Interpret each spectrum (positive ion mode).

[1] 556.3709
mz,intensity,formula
70.0290,38,C3H4NO+
84.0452,70,C4H6NO+
87.0555,76,C3H7N2O+
97.1018,26,C7H13+
101.0720,33,C4H9N2O+
116.1074,100,C6H14NO+
181.1335,38,C10H17N2O+
198.1838,34,C12H24NO+
209.1275,53,C11H17N2O2+
226.1550,51,C11H20N3O2+
What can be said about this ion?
Ion C27H50N5O7+, likely [M+H]+ of C27H49N5O7; structure open. Retention 153 s.
Chance of each structure for C27H49N5O7 [M+H]+: CCCCCCCCCC(O)CC(=O)NC(CC(N)=O)C(=O)NC(CCC(N)=O)C(=O)NC(C=O)CC(C)C, p=44% | CC(C)CC(C=O)NC(=O)C(CCC(N)=O)NC(=O)C(CC(N)=O)NC(=O)CCCCCCCCCCCO, p=7% | CCCCCCCCCCC(O)C(=O)NC(CC(N)=O)C(=O)NC(CCC(N)=O)C(=O)NC(C=O)CC(C)C, p=4% | CC(C)CC(C=O)N(C(=O)CCCCCCCCCCCO)C(=O)C(CCC(N)=O)NC(=O)C(N)CC(N)=O, p=3% | none of these, p=42%

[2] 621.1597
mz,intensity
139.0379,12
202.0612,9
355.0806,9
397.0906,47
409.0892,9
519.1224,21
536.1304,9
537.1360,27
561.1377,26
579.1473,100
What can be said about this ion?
Mass differences fit C2H2O to 579.1473, C2H4O2 to 561.1377. Retention 150 s.

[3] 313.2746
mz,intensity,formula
43.0541,22,C3H7+
57.0325,11,C3H5O+
57.0693,100,C4H9+
67.0535,11,C5H7+
69.0701,24,C5H9+
71.0857,27,C5H11+
81.0698,14,C6H9+
85.1003,31,C6H13+
109.0991,12,C8H13+
123.1181,13,C9H15+
What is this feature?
Likely the lipid MG 16:0 (C19H38O4, [M+H-H2O]+). Retention 157 s.

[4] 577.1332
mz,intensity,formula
139.0385,100,C7H7O3+
279.1047,25,
355.0816,34,C19H15O7+
363.0850,34,C21H15O6+
369.0974,23,
391.0809,53,C22H15O7+
409.0918,70,C22H17O8+
447.1071,24,C25H19O8+
451.1015,28,C24H19O9+
493.1107,58,C26H21O10+ loss of C4H4O2
Which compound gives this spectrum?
Ion formula probably C30H25O12+. Retention 153 s.

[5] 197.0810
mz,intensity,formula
43.0184,46,C2H3O+
67.0538,17,C5H7+
68.9824,34,
81.0342,29,C5H5O+
81.0715,20,C6H9+
85.0275,30,C4H5O2+
109.0668,19,
127.0741,26,C7H11O2+ loss of C3H2O2
137.0605,100,C8H9O2+ loss of C2H4O2
155.0686,54,C8H11O3+ loss of C2H2O
What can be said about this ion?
Ion C10H13O4+, likely [M+H]+ of C10H12O4; structure open. Retention 62 s.
Chance of each structure: Decarestrictine F, CC1CC2OC2C=CC(=O)CC(=O)O1 as [M+H]+, p=13% | CC(=O)OC1CC(=O)C2=COCCC21 as [M+H]+, p=8% | Acetomycin, CC(=O)OC1OC(=O)C(C)(C(C)=O)C1C as [M+H-H2O]+, p=4% | none of these, p=75%

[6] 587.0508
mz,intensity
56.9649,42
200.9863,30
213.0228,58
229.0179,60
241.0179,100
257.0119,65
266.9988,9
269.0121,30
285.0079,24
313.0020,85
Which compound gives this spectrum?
Tentative formulas, best first: C15H24O22P+ (score 0.09, explains 93%). Retention 86 s.

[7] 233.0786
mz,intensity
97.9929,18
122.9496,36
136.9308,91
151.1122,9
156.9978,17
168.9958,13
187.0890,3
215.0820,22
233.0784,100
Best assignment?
Ion formula C11H14NaO4+; adduct and structure open. Another ion of the same compound would help confirm this. Some main peaks are unassigned, so the spectrum may be mixed. Retention 68 s.

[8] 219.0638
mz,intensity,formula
75.0055,5,C2H3O3+
76.9972,12,
86.9757,16,
91.0549,6,C7H7+
95.0086,66,C3H4NaO2+
109.0235,12,
123.0032,100,C4H4NaO3+ loss of C6H8O
128.0602,17,
136.9308,34,
200.9173,8,
Best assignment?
Ion C10H12NaO4+, likely [M+Na]+ of C10H12O4; structure open. Another ion of the same compound would help confirm this. Retention 61 s.

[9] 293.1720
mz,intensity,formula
98.0032,6,
136.9311,3,
137.0566,16,C6H10NaO2+
186.9000,5,
221.1171,4,
275.1618,58,C15H24NaO3+ loss of H2O
275.3356,1,
293.1709,100,C15H26NaO4+ precursor
What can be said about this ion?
Ion formula probably C15H26NaO4+. Retention 143 s.

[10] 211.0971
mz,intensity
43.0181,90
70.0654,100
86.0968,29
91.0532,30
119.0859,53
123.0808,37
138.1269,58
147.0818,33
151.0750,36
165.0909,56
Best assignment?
Mass differences fit CH2O2 to 165.0909, C2H4O2 to 151.0750, CH2O2 + H2O to 147.0818. Small ions: 70.0654 C4H8N+, 43.0181 C2H3O+. Often a marker: 70.0654 (proline immonium); isomers are possible. Retention 70 s.

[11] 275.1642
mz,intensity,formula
43.0183,92,C2H3O+
67.0538,31,C5H7+
79.0551,37,C6H7+
81.0711,27,C6H9+
91.0544,100,C7H7+
135.0804,86,C9H11O+
143.0858,49,C11H11+
147.0821,41,
159.0835,33,
163.0708,27,
Annotation?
Ion C17H23O3+, likely [M+H]+ of C17H22O3; structure open. Retention 152 s.

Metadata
Source: Penicillium chermesinum
Instrument: 6545 Q-TOF LC/MS
Genotype: wild type
Strain: DTO 375-B7
Time: 11 days
Medium: CY90
Extract: diluted in acetonitrile
Project: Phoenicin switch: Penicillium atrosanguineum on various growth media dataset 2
Tags: Penicillium, phoenicin
